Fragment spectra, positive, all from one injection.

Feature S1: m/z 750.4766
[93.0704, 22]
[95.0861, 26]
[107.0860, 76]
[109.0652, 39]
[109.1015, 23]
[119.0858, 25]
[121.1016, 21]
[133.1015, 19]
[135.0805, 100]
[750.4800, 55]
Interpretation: Ion formula probably C41H68NO11+. tR 14.7 min.
Ranked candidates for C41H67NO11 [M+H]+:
- Venturicidin A, CCC(=O)C(C)C(O)C(C)CC(C)C1OC(=O)CC2(O)CC=C(C)C(O2)C(C)=CCCCC(OC2CC(OC(N)=O)C(O)C(C)O2)C=CC(C)CC1C (0.22)
- something else (0.78)
Fragment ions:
- 93.0704 C7H9+
- 95.0861 C7H11+
- 107.0860 C8H11+
- 109.0652 C7H9O+
- 109.1015 C8H13+
- 119.0858 C9H11+
- 121.1016 C9H13+
- 133.1015 C10H13+
- 135.0805 C9H11O+
- 750.4800 precursor

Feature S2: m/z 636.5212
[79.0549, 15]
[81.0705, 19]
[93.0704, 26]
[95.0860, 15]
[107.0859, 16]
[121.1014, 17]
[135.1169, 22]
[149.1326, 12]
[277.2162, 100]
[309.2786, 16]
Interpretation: Fragments with one fitting formula: 149.1326 C11H17+, 135.1169 C10H15+, 121.1014 C9H13+, 107.0859 C8H11+, 95.0860 C7H11+, 93.0704 C7H9+, 81.0705 C6H9+, 79.0549 C6H7+. Tentative formulas, best first: C38H70NO6+ (score 0.40, explains 97%). tR 14.5 min.

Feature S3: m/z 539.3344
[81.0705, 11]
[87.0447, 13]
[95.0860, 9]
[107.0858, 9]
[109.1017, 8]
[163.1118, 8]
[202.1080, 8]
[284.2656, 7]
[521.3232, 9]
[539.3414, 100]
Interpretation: Fragments with one fitting formula: 163.1118 C11H15O+, 109.1017 C8H13+, 107.0858 C8H11+, 95.0860 C7H11+, 87.0447 C4H7O2+, 81.0705 C6H9+. tR 14.5 min.

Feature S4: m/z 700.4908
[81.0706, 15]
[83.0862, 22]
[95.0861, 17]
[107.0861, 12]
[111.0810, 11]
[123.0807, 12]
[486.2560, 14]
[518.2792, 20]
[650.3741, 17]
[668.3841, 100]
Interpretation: Ion formula probably C38H71NO8P+. Some main peaks are unassigned, so the spectrum may be mixed. tR 14.6 min.

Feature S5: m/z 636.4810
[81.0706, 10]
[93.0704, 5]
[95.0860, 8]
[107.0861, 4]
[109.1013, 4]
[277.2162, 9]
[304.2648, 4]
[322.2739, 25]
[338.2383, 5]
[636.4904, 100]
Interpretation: Fragments with one fitting formula: 109.1013 C8H13+, 107.0861 C8H11+, 95.0860 C7H11+, 93.0704 C7H9+. tR 14.3 min.

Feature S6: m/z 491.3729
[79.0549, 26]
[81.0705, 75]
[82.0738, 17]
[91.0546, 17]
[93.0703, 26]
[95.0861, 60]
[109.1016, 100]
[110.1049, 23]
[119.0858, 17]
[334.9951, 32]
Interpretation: Ion formula probably C30H51O5+. tR 14.4 min.
Fragment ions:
- 79.0549 C6H7+
- 81.0705 C6H9+
- 91.0546 C7H7+
- 93.0703 C7H9+
- 95.0861 C7H11+
- 109.1016 C8H13+
- 119.0858 C9H11+

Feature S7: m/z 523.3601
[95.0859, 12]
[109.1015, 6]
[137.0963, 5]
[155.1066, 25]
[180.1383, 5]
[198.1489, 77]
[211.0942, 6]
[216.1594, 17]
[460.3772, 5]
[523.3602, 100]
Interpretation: Ion formula probably C28H52NaO7+. The call may need more than this one scan. tR 14.6 min.

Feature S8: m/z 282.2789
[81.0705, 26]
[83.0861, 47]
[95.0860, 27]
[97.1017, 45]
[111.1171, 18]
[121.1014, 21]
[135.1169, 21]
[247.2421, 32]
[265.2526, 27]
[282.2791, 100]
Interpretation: A weak lead: FA 18:1 amide, C18H35NO, [M+H]+. tR 14.5 min.
Fragment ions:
- 81.0705 C6H9+
- 83.0861 C6H11+
- 95.0860 C7H11+
- 97.1017 C7H13+
- 111.1171 C8H15+
- 121.1014 C9H13+
- 135.1169 C10H15+
- 247.2421 C18H31+ loss of H2O + NH3
- 265.2526 C18H33O+ loss of NH3
- 282.2791 precursor

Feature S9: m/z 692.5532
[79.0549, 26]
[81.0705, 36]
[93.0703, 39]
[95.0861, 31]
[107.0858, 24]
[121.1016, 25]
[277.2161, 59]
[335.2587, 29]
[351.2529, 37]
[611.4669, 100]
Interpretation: Fragments with one fitting formula: 121.1016 C9H13+, 107.0858 C8H11+, 95.0861 C7H11+, 93.0703 C7H9+. tR 14.5 min.

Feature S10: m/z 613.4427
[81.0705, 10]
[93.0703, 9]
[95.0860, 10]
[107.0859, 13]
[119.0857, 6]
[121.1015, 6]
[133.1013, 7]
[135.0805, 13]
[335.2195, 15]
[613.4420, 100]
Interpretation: Fragments with one fitting formula: 135.0805 C9H11O+, 133.1013 C10H13+, 121.1015 C9H13+, 119.0857 C9H11+, 107.0859 C8H11+, 95.0860 C7H11+, 93.0703 C7H9+, 81.0705 C6H9+. tR 14.9 min.

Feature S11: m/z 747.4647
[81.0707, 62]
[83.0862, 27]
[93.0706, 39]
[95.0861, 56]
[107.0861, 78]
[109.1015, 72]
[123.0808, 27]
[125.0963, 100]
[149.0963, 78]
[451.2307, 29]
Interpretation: Fragments with one fitting formula: 149.0963 C10H13O+, 125.0963 C8H13O+, 123.0808 C8H11O+, 109.1015 C8H13+, 107.0861 C8H11+, 95.0861 C7H11+. Tentative formulas, best first: C40H68NaO11+ (score 0.20, explains 80%). tR 14.3 min.

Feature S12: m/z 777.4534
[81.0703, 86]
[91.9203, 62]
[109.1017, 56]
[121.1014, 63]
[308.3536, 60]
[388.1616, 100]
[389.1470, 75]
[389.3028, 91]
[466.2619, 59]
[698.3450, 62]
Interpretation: Ion formula C41H70KO11+; adduct and structure open. Another ion of the same compound would help confirm this. tR 14.7 min.

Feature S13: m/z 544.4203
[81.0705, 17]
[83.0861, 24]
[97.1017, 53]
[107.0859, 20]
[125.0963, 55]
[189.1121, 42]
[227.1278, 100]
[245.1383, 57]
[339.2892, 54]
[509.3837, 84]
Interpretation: Ion formula probably C30H58NO7+. tR 14.6 min.
Fragment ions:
- 81.0705 C6H9+
- 83.0861 C6H11+
- 97.1017 C7H13+
- 107.0859 C8H11+
- 125.0963 C8H13O+
- 189.1121 C9H17O4+
- 227.1278 C12H19O4+
- 245.1383 C12H21O5+
- 339.2892 C21H39O3+
- 509.3837 C30H53O6+ loss of H2O + NH3

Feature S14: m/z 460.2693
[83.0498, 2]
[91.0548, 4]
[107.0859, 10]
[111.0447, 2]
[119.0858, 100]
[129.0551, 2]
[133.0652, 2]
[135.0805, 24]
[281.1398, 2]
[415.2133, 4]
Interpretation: Tentative formulas, best first: C26H38NO6+ (score 0.85, explains 85%). Under C26H38NO6+: fragments: 135.0805 C9H11O+, 119.0858 C9H11+, 107.0859 C8H11+, 91.0548 C7H7+. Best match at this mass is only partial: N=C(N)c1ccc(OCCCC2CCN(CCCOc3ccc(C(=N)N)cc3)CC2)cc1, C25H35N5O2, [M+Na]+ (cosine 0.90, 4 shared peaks). tR 14.7 min.

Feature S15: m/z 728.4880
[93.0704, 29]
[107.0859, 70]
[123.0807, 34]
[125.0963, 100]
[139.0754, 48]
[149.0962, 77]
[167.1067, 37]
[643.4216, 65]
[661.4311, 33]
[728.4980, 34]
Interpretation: Fragments with one fitting formula: 149.0962 C10H13O+, 125.0963 C8H13O+, 123.0807 C8H11O+, 107.0859 C8H11+, 93.0704 C7H9+. tR 15.0 min.

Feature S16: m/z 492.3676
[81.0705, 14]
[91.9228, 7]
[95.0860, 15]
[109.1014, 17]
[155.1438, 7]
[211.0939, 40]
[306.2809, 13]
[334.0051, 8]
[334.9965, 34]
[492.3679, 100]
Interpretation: Ion formula probably C29H50NO5+. tR 14.3 min.

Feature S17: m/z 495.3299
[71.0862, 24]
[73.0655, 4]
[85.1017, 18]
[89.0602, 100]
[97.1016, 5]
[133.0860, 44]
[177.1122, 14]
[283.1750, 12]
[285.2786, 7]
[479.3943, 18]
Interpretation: Ion formula probably C26H48NaO7+. tR 14.3 min.
Fragment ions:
- 71.0862 C5H11+
- 73.0655 C4H9O+
- 85.1017 C6H13+
- 97.1016 C7H13+
- 283.1750 C12H27O7+
- 285.2786 C18H37O2+

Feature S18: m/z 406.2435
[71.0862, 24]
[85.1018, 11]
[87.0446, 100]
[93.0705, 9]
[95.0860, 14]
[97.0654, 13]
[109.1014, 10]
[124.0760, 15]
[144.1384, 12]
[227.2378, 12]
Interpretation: Ion formula probably C19H36NO8+. tR 14.6 min.
Fragment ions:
- 71.0862 C5H11+
- 85.1018 C6H13+
- 87.0446 C4H7O2+
- 93.0705 C7H9+
- 95.0860 C7H11+
- 97.0654 C6H9O+
- 109.1014 C8H13+
- 124.0760 C7H10NO+
- 144.1384 C8H18NO+
- 227.2378 C15H31O+

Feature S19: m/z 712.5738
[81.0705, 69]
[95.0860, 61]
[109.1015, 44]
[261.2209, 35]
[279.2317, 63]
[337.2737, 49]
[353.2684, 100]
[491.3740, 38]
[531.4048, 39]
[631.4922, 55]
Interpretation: Fragments with one fitting formula: 109.1015 C8H13+, 95.0860 C7H11+, 81.0705 C6H9+. tR 14.5 min.

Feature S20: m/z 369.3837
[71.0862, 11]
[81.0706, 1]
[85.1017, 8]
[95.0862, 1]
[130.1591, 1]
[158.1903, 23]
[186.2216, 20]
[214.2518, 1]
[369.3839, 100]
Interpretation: Likely 1-decyl-3-dodecylurea, CCCCCCCCCCCCNC(=O)NCCCCCCCCCC or a close isomer (C23H48N2O, [M+H]+). tR 14.3 min.
Ranked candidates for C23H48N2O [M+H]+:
- 1-decyl-3-dodecylurea, CCCCCCCCCCCCNC(=O)NCCCCCCCCCC (0.73)
- something else (0.27)
Fragment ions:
- 71.0862 C5H11+
- 85.1017 C6H13+
- 130.1591 C8H20N+
- 158.1903 C10H24N+
- 186.2216 C12H28N+
- 369.3839 precursor

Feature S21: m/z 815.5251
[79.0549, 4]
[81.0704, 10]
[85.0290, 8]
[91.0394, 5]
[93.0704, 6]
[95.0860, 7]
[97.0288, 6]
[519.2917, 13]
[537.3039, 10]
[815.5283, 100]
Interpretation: Likely formula C45H76O11 ([M+Na]+, ion C45H76NaO11+). tR 14.7 min.
Fragment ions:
- 79.0549 C6H7+
- 81.0704 C6H9+
- 85.0290 C4H5O2+
- 91.0394 C3H7O3+
- 93.0704 C7H9+
- 95.0860 C7H11+
- 97.0288 C5H5O2+
- 537.3039 C27H46NaO9+
- 815.5283 precursor

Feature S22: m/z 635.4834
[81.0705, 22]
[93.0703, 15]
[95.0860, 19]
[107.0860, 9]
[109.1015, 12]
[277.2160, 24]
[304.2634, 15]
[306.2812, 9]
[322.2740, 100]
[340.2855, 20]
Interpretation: Fragments with one fitting formula: 109.1015 C8H13+, 107.0860 C8H11+, 95.0860 C7H11+, 93.0703 C7H9+, 81.0705 C6H9+. Tentative formulas, best first: C33H67N2O9+ (score 0.31, explains 78%). tR 14.4 min.

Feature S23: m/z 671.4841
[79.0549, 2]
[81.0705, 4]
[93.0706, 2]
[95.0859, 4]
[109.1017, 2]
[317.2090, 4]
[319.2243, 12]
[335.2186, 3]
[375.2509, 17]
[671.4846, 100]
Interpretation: Ion formula probably C39H68NaO7+. tR 15.0 min.
Fragment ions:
- 79.0549 C6H7+
- 81.0705 C6H9+
- 93.0706 C7H9+
- 95.0859 C7H11+
- 109.1017 C8H13+
- 317.2090 C18H30NaO3+
- 319.2243 C18H32NaO3+
- 375.2509 C21H36NaO4+
- 671.4846 precursor

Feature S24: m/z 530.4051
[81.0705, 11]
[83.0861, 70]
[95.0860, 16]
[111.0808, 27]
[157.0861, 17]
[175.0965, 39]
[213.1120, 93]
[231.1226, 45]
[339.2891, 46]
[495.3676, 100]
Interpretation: Ion formula probably C29H56NO7+. tR 14.4 min.
Fragment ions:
- 81.0705 C6H9+
- 83.0861 C6H11+
- 95.0860 C7H11+
- 111.0808 C7H11O+
- 157.0861 C8H13O3+
- 175.0965 C8H15O4+
- 213.1120 C11H17O4+
- 231.1226 C11H19O5+
- 339.2891 C21H39O3+
- 495.3676 C29H51O6+ loss of H2O + NH3

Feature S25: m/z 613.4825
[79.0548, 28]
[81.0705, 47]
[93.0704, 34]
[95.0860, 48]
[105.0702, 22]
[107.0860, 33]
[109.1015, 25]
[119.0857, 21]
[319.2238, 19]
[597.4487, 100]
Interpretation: Ion formula probably C39H65O5+. tR 14.4 min.
Fragment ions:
- 79.0548 C6H7+
- 81.0705 C6H9+
- 93.0704 C7H9+
- 95.0860 C7H11+
- 105.0702 C8H9+
- 107.0860 C8H11+
- 109.1015 C8H13+
- 119.0857 C9H11+

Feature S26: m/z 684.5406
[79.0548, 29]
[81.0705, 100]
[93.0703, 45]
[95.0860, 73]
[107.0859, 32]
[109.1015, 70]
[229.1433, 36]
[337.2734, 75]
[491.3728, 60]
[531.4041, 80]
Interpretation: Fragments with one fitting formula: 109.1015 C8H13+, 107.0859 C8H11+, 95.0860 C7H11+, 93.0703 C7H9+, 81.0705 C6H9+, 79.0548 C6H7+. tR 14.4 min.

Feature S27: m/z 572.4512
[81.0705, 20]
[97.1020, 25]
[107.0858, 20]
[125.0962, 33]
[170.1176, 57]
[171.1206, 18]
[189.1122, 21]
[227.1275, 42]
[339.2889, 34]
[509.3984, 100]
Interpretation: Fragments with one fitting formula: 170.1176 C9H16NO2+, 125.0962 C8H13O+, 107.0858 C8H11+, 81.0705 C6H9+. tR 14.6 min.

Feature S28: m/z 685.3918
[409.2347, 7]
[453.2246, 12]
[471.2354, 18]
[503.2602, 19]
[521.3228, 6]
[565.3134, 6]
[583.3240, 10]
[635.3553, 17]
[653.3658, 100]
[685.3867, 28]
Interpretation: Mass differences fit CH4O to 653.3658. tR 14.7 min.

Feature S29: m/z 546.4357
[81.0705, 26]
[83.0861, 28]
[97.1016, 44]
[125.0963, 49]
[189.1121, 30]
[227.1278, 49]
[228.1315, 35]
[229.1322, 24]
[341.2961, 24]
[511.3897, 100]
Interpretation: Fragments with one fitting formula: 125.0963 C8H13O+, 97.1016 C7H13+, 83.0861 C6H11+, 81.0705 C6H9+. tR 14.6 min.

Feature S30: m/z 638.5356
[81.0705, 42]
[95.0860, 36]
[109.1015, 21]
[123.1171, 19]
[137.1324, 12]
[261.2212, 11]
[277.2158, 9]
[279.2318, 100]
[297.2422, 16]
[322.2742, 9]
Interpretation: Tentative formulas, best first: C38H72NO6+ (score 0.88, explains 92%). Top candidate: [M+NH4]+ of C38H68O6. Under C38H72NO6+: peaks explained: 322.2742 C20H36NO2+, 297.2422 C18H33O3+, 279.2318 C18H31O2+, 277.2158 C18H29O2+, 261.2212 C18H29O+, 137.1324 C10H17+, 123.1171 C9H15+, 109.1015 C8H13+, 95.0860 C7H11+, 81.0705 C6H9+. tR 14.9 min.

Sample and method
Acquired on: Q Exactive
Medium: OBA agar
Extract: ethyl acetate
Run type: medium control
Project: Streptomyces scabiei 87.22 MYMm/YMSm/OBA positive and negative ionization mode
Tags: plant pathogen Streptomyces scabiei
